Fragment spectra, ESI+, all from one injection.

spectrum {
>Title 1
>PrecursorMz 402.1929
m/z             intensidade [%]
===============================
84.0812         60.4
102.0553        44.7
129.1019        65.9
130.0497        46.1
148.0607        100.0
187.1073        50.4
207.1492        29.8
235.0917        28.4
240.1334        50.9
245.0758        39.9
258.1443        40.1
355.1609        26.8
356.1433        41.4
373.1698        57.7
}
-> Fragments with one fitting formula: 102.0553 C4H8NO2+, 84.0812 C5H10N+. Often a marker: 84.0812 (lysine or pipecolate immonium); isomers are possible. Retention time: 2.0 min.

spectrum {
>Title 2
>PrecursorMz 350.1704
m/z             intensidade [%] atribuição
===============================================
84.0818         4.3             C5H10N+
110.0715        7.4             C5H8N3+
116.0707        25.5            C5H10NO2+
119.0487        9.8             C8H7O+
136.0760        100.0           C8H10NO+
137.0790        10.7
157.0975        4.2             C7H13N2O2+
207.1133        16.8            C11H15N2O2+
}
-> Tentatively Ala-Tyr-Pro, CC(N)C(=O)NC(Cc1ccc(O)cc1)C(=O)N1CCCC1C(=O)O or a related isomer (C17H23N3O5, [M+H]+). Class: Carboxylic acids and derivatives. Retention time: 2.0 min.
Ranked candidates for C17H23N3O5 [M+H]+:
- Ala-Tyr-Pro, CC(N)C(=O)NC(Cc1ccc(O)cc1)C(=O)N1CCCC1C(=O)O 27%
- Tyr-Ala-Pro, CC(NC(=O)C(N)Cc1ccc(O)cc1)C(=O)N1CCCC1C(=O)O 14%
- something else 59%

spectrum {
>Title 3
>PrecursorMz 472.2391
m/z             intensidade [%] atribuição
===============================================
116.0704        50.5            C5H10NO2+
180.1131        58.8            C9H14N3O+
181.0977        96.2            C9H13N2O2+
183.1131        55.5            C9H15N2O2+
199.1081        28.0            C9H15N2O3+
208.1079        100.0           C10H14N3O2+
209.0925        57.7            C10H13N2O3+
211.1071        37.5            C10H15N2O3+
227.1021        31.5            C10H15N2O4+
229.1180        85.8            C10H17N2O4+
229.1550        46.7            C11H21N2O3+
355.1600        43.3            C15H23N4O6+
454.2295        86.7            C20H32N5O7+ (H2O lost)
455.2320        26.0
}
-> Ion formula probably C20H34N5O8+. Retention time: 2.0 min.
Ranked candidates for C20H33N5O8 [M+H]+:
- CC(C)C(NC(=O)C(CCC(=O)O)NC(=O)C1CCCN1C(=O)C(N)CCC(N)=O)C(=O)O (in silico) 13%
- CC(C)C(NC(=O)C(CCC(=O)O)NC(=O)C(CCC(N)=O)NC(=O)C1CCCN1)C(=O)O (in silico) 3%
- something else 84%

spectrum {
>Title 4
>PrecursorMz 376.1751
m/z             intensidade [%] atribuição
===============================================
84.0446         37.4            C4H6NO+
86.0967         23.9            C5H12N+
102.0555        81.0            C4H8NO2+
125.0711        21.9            C6H9N2O+
132.1011        28.6            C6H14NO2+
143.1178        76.2            C7H15N2O+
153.0638        25.8
153.1027        31.7            C8H13N2O+
182.0454        45.9            C8H8NO4+
199.0698        39.9            C8H11N2O4+
217.0823        100.0           C8H13N2O5+
229.1559        39.0            C11H21N2O3+
239.1403        42.3            C12H19N2O3+
312.1891        53.6
}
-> C15H26N3O8+; most likely C15H25N3O8 as [M+H]+. No structure assigned. This scan alone may not settle the call. Retention time: 2.1 min.
Ranked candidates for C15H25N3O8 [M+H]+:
- Asp-Glu-Leu, CC(C)CC(NC(=O)C(CCC(=O)O)NC(=O)C(N)CC(=O)O)C(=O)O 6%
- Asp-Glu-Ile, CCC(C)C(NC(=O)C(CCC(=O)O)NC(=O)C(N)CC(=O)O)C(=O)O 4%
- Glu-Asp-Ile, CCC(C)C(NC(=O)C(CC(=O)O)NC(=O)C(N)CCC(=O)O)C(=O)O 3%
- something else 87%

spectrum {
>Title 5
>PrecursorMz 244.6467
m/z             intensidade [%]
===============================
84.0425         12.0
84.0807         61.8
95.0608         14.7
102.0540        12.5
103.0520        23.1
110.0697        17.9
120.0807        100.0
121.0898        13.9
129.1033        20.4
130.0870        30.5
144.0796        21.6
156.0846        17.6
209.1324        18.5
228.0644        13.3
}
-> No confident match or formula. Retention time: 2.3 min.

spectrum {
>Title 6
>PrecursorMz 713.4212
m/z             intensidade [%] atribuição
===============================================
129.1024        11.8            C6H13N2O+
198.1247        14.1            C9H16N3O2+
226.1194        100.0           C10H16N3O3+
227.1222        16.1
284.1246        29.2
311.1722        7.1
339.2027        24.8
397.2084        11.9
469.2301        9.5
486.2574        97.9
487.2592        20.7
502.2514        32.0            C21H36N5O9+
711.3657        7.0
713.4204        69.4            C32H57N8O10+ (precursor)
}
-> Ion formula probably C32H57N8O10+. Retention time: 2.9 min.

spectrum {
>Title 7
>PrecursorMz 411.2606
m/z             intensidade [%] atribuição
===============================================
98.0975         7.8             C6H12N+
112.1125        13.8            C7H14N+
139.1233        31.3            C8H15N2+
141.1393        11.4            C8H17N2+
153.1029        99.7            C8H13N2O+
154.1049        10.7
167.1183        8.0             C9H15N2O+
169.1340        55.8            C9H17N2O+
181.0979        34.7            C9H13N2O2+
195.1126        8.4             C10H15N2O2+
197.1291        48.3            C10H17N2O2+
215.1394        100.0           C10H19N2O3+
216.1433        10.7
298.1761        46.3            C14H24N3O4+
}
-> C20H35N4O5+; most likely C20H34N4O5 as [M+H]+. No structure assigned. Retention time: 3.1 min.

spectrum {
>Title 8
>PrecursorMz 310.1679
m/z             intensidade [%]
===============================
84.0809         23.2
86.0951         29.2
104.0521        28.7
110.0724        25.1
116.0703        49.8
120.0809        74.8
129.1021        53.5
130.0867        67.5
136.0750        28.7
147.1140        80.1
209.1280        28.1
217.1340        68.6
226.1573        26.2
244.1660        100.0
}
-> Fragments with one fitting formula: 116.0703 C5H10NO2+, 86.0951 C5H12N+, 84.0809 C5H10N+. Often a marker: 86.0951 (leucine or isoleucine immonium), 84.0809 (lysine or pipecolate immonium); isomers are possible. Retention time: 3.1 min.

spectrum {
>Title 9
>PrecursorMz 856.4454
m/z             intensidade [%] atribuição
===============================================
155.0826        6.9             C7H11N2O2+
186.1246        7.8             C8H16N3O2+
229.1555        6.8             C11H21N2O3+
284.1256        59.0
285.1280        7.4
369.2143        16.7
397.2098        54.1
398.2118        8.3
496.2786        24.1
610.3209        11.9
643.3329        100.0
644.3353        27.3
709.3887        6.8
856.4438        24.9            C37H62N9O14+ (precursor)
}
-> C37H62N9O14+; most likely C37H61N9O14 as [M+H]+. No structure assigned. Class: Carboxylic acids and derivatives. Retention time: 3.2 min.
Ranked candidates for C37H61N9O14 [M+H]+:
- CCC(C)C(NC(=O)C(CCC(=O)O)NC(=O)CNC(=O)C1CCCN1C(=O)C(NC(=O)C(N)CC(N)=O)C(C)C)C(=O)NC(C(=O)NC(CCC(=O)O)C(=O)O)C(C)C (in silico) 7%
- CC(C)CC(NC(=O)C(CCC(=O)O)NC(=O)CNC(=O)C1CCCN1C(=O)C(NC(=O)C(N)CC(N)=O)C(C)C)C(=O)NC(C(=O)NC(CCC(=O)O)C(=O)O)C(C)C (in silico) 4%
- something else 89%

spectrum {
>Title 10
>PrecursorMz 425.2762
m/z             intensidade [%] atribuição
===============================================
86.0971         32.3            C5H12N+
116.0707        53.5            C5H10NO2+
155.0826        25.3            C7H11N2O2+
169.1339        81.1            C9H17N2O+
171.1492        54.2            C9H19N2O+
183.1501        83.3            C10H19N2O+
197.1288        50.9            C10H17N2O2+
199.1446        38.5            C10H19N2O2+
211.1439        100.0           C11H19N2O2+
215.1398        85.0            C10H19N2O3+
229.1556        24.8            C11H21N2O3+
284.1263        19.4            C12H18N3O5+
310.2134        20.2            C16H28N3O3+
312.1931        19.0
}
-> C21H37N4O5+; most likely C21H36N4O5 as [M+H]+. No structure assigned. This scan alone may not settle the call. Retention time: 3.2 min.
Ranked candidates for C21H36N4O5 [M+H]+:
- CC(C)CC(N)C(=O)N1CCCC1C(=O)NC(C(=O)N1CCCC1C(=O)O)C(C)C (in silico) 13%
- CCC(C)C(N)C(=O)N1CCCC1C(=O)NC(C(=O)N1CCCC1C(=O)O)C(C)C (in silico) 4%
- something else 83%

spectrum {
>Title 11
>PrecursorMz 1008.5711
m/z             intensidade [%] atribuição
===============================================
226.1191        16.7            C10H16N3O3+
230.1131        14.4
339.2019        13.9
438.2693        14.1
468.2435        19.3
567.3117        35.6
568.3152        12.2
581.3284        16.4
680.3975        61.1
681.3979        21.2
779.4650        100.0
780.4674        41.4
781.4720        13.8
1008.5723       88.1            C46H78N11O14+ (precursor)
}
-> Tentatively CCC(C)C(NC(=O)C(CCC(=O)O)NC(=O)C(CC(C)C)NC(=O)C(CCC(N)=O)NC(=O)C1CCCN1C(=O)C(N)C(C)C)C(=O)NC(C(=O)N1CCCC1C(=O)NC(CC(N)=O)C(=O)O)C(C)C or a related isomer (C46H77N11O14, [M+H]+). Retention time: 3.6 min.
Ranked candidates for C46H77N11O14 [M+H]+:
- CCC(C)C(NC(=O)C(CCC(=O)O)NC(=O)C(CC(C)C)NC(=O)C(CCC(N)=O)NC(=O)C1CCCN1C(=O)C(N)C(C)C)C(=O)NC(C(=O)N1CCCC1C(=O)NC(CC(N)=O)C(=O)O)C(C)C 63%
- something else 37%

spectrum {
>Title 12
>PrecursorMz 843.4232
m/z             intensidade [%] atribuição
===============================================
169.1341        1.1             C9H17N2O+
215.1391        1.8
229.1536        1.0
272.1596        0.8
338.1331        0.8
344.1808        0.9
409.2057        1.1
437.2016        1.9
550.2843        0.9
603.3464        4.5
604.3509        1.2
744.3552        3.2
745.3563        1.2
843.4243        100.0           C38H60N8NaO12+ (precursor)
}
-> C38H60N8NaO12+; most likely C38H60N8O12 as [M+Na]+. No structure assigned. This ion alone may not settle the call. Retention time: 3.8 min.

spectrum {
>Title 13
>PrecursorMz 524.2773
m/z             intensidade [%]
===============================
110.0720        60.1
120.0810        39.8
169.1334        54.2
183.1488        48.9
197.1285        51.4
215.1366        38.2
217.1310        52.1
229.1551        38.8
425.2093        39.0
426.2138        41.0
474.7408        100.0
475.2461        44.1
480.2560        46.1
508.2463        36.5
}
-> No confident match or formula. Retention time: 4.0 min.

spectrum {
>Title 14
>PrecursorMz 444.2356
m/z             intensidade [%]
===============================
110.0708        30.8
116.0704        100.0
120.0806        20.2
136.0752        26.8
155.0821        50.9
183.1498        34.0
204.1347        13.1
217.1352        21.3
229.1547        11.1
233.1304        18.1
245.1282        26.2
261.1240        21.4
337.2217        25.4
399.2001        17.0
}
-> Fragments with one fitting formula: 116.0704 C5H10NO2+. Retention time: 4.0 min.

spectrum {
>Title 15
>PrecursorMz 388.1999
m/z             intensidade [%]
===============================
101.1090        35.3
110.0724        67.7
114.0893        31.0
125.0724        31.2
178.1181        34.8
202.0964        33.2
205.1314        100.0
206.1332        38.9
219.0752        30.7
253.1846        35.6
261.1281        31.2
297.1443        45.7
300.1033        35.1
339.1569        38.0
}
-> Fragments with one fitting formula: 101.1090 C5H13N2+. Retention time: 4.2 min.

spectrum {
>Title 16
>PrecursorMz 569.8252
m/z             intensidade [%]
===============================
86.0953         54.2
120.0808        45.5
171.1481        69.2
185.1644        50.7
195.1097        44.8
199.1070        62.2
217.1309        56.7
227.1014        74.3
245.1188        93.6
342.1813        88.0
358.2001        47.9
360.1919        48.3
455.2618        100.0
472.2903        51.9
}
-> Fragments with one fitting formula: 86.0953 C5H12N+. Often a marker: 86.0953 (leucine or isoleucine immonium); isomers are possible. Retention time: 4.3 min.

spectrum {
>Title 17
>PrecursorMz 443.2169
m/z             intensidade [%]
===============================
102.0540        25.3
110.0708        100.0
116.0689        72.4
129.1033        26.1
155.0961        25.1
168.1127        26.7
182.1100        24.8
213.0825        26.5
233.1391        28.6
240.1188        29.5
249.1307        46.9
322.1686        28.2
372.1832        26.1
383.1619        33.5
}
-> Fragments with one fitting formula: 116.0689 C5H10NO2+, 102.0540 C4H8NO2+. Retention time: 4.3 min.

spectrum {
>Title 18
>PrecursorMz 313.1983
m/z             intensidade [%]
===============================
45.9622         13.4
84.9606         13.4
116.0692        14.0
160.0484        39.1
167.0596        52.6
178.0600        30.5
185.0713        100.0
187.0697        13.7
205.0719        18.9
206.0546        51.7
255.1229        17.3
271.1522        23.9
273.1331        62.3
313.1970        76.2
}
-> Losses from the precursor: C3H6 to 271.1522. Retention time: 4.7 min.

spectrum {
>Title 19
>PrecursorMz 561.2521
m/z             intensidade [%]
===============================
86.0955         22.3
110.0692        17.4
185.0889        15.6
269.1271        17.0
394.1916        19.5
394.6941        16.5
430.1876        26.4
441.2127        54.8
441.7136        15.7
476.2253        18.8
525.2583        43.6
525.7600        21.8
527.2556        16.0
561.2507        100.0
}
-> Fragments with one fitting formula: 86.0955 C5H12N+. Often a marker: 86.0955 (leucine or isoleucine immonium); isomers are possible. Retention time: 4.8 min.

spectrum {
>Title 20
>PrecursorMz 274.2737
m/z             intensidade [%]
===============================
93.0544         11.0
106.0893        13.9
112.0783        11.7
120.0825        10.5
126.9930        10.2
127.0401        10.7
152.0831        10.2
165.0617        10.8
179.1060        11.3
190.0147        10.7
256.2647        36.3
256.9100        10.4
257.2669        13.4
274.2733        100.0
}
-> Ion formula probably C16H36NO2+. Much of the strong signal is not assigned to this ion. Retention time: 5.2 min.

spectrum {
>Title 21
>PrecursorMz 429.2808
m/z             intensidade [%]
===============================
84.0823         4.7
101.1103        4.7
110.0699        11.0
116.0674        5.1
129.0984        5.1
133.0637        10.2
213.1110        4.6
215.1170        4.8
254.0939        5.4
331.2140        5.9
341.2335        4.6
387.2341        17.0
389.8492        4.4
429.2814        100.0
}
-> Losses from the precursor: C3H6 to 387.2341. Fragments with one fitting formula: 84.0823 C5H10N+. Often a marker: 84.0823 (lysine or pipecolate immonium); isomers are possible. Retention time: 5.6 min.

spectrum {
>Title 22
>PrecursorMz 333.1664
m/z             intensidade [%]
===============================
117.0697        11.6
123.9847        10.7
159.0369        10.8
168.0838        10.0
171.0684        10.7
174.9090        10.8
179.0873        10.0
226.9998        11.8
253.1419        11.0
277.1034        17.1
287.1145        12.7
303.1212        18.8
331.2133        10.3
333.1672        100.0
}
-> Composition C17H26NaO5+; not identified further. This ion alone may not settle the call. Retention time: 5.6 min.

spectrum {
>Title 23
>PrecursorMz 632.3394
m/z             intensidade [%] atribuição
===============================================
81.0705         6.2             C6H9+
98.9850         10.0            H4O4P+
155.0092        11.4            C3H8O5P+
162.0751        45.7            C6H12NO4+
173.0192        11.6            C3H10O6P+
212.1449        6.1             C15H18N+
237.7319        6.1
299.2589        100.0           C18H35O3+
300.2592        27.2
301.2637        9.3
380.1339        6.1             C11H27NO11P+
380.6884        6.1
437.1868        8.9
572.2891        7.0             C24H47NO12P+ (C3H8O lost)
}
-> C27H55NO13P+; most likely C27H54NO13P as [M+H]+. No structure assigned. This scan alone may not settle the call. Retention time: 6.0 min.

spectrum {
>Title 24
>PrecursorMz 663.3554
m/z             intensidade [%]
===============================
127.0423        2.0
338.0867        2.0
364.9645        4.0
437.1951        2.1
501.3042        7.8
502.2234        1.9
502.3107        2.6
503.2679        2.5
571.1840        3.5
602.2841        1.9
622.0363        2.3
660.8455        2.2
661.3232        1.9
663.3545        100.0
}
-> Composition C30H56NaO14+; not identified further. This ion alone may not settle the call. Retention time: 6.1 min.

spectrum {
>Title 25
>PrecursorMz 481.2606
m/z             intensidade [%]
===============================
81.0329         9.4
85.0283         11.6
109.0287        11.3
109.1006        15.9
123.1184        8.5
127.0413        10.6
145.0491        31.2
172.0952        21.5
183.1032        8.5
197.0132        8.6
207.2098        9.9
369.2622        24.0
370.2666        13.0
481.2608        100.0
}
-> Fragments with one fitting formula: 123.1184 C9H15+. Retention time: 6.1 min.

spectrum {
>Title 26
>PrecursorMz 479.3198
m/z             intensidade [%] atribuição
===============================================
81.0351         34.2            C5H5O+
85.0288         27.4            C4H5O2+
95.0846         25.8            C7H11+
97.1007         27.6            C7H13+
109.0286        28.2            C6H5O2+
111.1158        38.9            C8H15+
123.1130        23.8
127.0392        25.8            C6H7O3+
145.0501        63.9            C6H9O4+
172.0996        23.2
223.2034        21.4            C15H27O+
243.2309        23.5            C15H31O2+
369.2624        100.0           C21H37O5+
387.2762        28.0            C21H39O6+ (C3H8O3 lost)
}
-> C24H47O9+; most likely C24H46O9 as [M+H]+. No structure assigned. This scan alone may not settle the call. Retention time: 6.2 min.

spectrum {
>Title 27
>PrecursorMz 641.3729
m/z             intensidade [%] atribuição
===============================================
85.0294         19.2            C4H5O2+
95.0852         21.0            C7H11+
109.0285        20.1            C6H5O2+
109.1018        24.1            C8H13+
127.0394        20.5            C6H7O3+
145.0489        44.0            C6H9O4+
207.2104        22.8            C15H27+
225.2228        36.7            C15H29O+
243.2325        19.1            C15H31O2+
299.2584        26.7            C18H35O3+
369.2620        100.0           C21H37O5+
370.2666        23.0
371.2663        16.5
387.2734        58.2            C21H39O6+
}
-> C30H57O14+; most likely C30H56O14 as [M+H]+. No structure assigned. Retention time: 6.2 min.

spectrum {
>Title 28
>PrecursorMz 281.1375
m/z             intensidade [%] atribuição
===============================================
99.0561         9.5
107.0496        7.4             C7H7O+
107.0853        9.2             C8H11+
121.0285        15.5            C7H5O2+
133.0671        21.2
135.0305        7.4             C4H7O5+
149.0234        100.0           C8H5O3+
150.0243        16.4
151.0340        11.8
164.8038        8.2
165.0820        10.5
165.1280        8.0             C11H17O+
188.9271        8.9
197.9433        8.2
}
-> C15H21O5+; most likely C15H20O5 as [M+H]+. No structure assigned. Class: Benzene and substituted derivatives. Retention time: 6.5 min.

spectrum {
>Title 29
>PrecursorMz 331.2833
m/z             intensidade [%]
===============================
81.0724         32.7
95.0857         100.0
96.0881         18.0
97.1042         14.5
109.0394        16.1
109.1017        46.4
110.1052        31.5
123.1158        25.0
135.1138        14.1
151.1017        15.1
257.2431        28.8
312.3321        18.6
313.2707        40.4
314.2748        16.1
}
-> Composition C19H39O4+; not identified further. Retention time: 6.6 min.

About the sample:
Source given for the study: environmental samples
MS platform: maXis
Preparation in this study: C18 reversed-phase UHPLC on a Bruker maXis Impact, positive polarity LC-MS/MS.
Setting: cave
Material: bacterial isolate
Project: Cave Bacteria Metabolic Profiling
